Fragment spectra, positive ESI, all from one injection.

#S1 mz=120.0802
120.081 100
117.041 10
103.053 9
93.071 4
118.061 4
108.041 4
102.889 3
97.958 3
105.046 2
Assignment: Precursor loses NH3 to 103.053. The ion is C8H10N+. Observed at 0.6 min.

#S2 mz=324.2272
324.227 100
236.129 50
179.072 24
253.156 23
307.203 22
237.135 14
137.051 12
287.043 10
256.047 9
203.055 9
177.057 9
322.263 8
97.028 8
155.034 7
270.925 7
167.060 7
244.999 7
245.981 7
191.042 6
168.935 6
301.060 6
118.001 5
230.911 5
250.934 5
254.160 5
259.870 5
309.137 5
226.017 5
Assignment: Best ion formula, uncertain: C17H30N3O3+. A better scan would help confirm this. Observed at 0.6 min.

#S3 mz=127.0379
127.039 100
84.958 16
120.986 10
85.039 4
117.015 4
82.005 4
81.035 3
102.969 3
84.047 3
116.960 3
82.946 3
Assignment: Reads as inorganic or metal-containing ion. (p = 0.80). Observed at 0.6 min.

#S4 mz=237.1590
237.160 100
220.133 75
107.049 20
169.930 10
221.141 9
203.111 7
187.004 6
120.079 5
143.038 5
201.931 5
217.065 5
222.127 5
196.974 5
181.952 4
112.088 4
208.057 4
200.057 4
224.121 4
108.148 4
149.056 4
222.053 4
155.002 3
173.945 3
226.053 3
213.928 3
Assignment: Precursor loses NH3 to 220.133. Tentatively N-(4-aminobutyl)-3-(2-hydroxyphenyl)propanamide, NCCCCNC(=O)CCc1ccccc1O (C13H20N2O2, [M+H]+). A better scan would help confirm this. (p = 0.55). Observed at 0.6 min.
Ranked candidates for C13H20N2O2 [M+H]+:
- N-(4-aminobutyl)-3-(2-hydroxyphenyl)propanamide, NCCCCNC(=O)CCc1ccccc1O, p=0.55
- N-(4-aminobutyl)-3-(4-hydroxyphenyl)propanimidic acid, NCCCCNC(=O)CCc1ccc(O)cc1, p=0.04
- not listed, p=0.41

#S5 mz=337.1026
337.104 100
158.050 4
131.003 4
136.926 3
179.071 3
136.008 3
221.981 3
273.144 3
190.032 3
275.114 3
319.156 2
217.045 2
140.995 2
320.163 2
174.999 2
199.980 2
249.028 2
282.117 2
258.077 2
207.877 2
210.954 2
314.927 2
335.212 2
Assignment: Best ion formula, uncertain: C18H18NaO5+. This ion alone may not settle the call. Observed at 0.8 min.

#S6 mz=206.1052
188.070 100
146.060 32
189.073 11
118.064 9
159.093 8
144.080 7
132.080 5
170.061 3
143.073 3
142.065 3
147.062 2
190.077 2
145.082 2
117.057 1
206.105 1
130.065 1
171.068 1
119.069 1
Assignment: By mass alone: 144.080 C10H10N+. No formula scored well. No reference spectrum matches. Observed at 1.0 min.

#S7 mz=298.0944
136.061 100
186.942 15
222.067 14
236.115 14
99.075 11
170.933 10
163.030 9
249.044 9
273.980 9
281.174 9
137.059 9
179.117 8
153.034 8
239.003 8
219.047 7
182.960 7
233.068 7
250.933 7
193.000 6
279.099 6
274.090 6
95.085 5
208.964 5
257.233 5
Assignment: Ion C11H16N5O3S+, likely [M+H]+ of C11H15N5O3S; structure open. A better scan would help confirm this. (p = 0.70). Observed at 1.0 min.
Ranked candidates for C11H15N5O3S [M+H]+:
- 5'-methylthioadenosine, CSCC1OC(n2cnc3c(N)ncnc32)C(O)C1O, p=0.07
- CSC1C(O)C(CO)OC1n1cnc2c(N)ncnc21, p=0.06
- 2-(6-aminopurin-9-yl)-5-(1-sulfanylethyl)oxolane-3,4-diol, CC(S)C1OC(n2cnc3c(N)ncnc32)C(O)C1O, p=0.03
- not listed, p=0.84

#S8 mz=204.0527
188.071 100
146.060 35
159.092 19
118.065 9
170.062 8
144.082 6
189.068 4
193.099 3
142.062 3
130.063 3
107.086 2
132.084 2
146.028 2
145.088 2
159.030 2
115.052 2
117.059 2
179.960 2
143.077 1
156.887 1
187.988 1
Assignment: Likely calcium adduct ion: CaC6H14NO4+. (p = 0.66). Observed at 1.0 min.

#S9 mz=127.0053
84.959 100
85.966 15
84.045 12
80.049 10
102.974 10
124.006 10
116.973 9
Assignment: Precursor loses C3H6 to 84.959. No formula scored well. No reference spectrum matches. Observed at 1.0 min.

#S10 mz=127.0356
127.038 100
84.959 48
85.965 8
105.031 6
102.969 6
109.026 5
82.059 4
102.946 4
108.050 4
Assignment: Reads as inorganic or metal-containing ion. (p = 0.80). Observed at 1.1 min.

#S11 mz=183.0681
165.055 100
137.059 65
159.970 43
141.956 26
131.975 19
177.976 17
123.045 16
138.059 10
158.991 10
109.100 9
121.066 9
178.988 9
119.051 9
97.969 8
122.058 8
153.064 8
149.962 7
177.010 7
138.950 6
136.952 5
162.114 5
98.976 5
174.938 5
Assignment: By mass alone: 121.066 C8H9O+. No formula scored well. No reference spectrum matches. Observed at 1.1 min.

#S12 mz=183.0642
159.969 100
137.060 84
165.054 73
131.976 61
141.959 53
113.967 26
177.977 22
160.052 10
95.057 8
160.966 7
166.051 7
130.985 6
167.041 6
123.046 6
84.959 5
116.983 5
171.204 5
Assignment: Precursor loses H2O to 165.054. The ion is C9H11O4+. A better scan would help confirm this. Some main peaks are unassigned, so the spectrum may be mixed. Observed at 1.1 min.

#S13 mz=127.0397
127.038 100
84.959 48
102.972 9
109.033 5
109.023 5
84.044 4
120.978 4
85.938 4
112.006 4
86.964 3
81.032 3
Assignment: Best ion formula, uncertain: C6H7O3+. Observed at 1.2 min.

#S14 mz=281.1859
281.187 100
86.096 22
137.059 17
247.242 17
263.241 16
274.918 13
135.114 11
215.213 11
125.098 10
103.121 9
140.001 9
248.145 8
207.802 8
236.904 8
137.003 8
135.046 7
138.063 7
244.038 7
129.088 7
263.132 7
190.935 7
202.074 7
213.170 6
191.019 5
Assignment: Best ion formula, uncertain: C15H25N2O3+. A better scan would help confirm this. Observed at 1.3 min.

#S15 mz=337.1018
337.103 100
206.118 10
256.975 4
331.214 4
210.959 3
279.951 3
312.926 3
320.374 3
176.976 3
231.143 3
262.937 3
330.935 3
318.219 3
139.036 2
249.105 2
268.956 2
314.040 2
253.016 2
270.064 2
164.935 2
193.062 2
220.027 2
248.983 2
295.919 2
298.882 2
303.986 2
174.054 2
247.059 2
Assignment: Best ion formula, uncertain: C19H17N2O2S+. A better scan would help confirm this. Observed at 1.4 min.

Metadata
Organism: Homo sapiens
MS platform: impact
Run details: time: day 18; clinical group: healthy; method: C18 reverse phase, ESI positive, Maxis Impact HD; extract: ethanol-water (9:1); material: feces
Title: Malawi Legume Study
Accession: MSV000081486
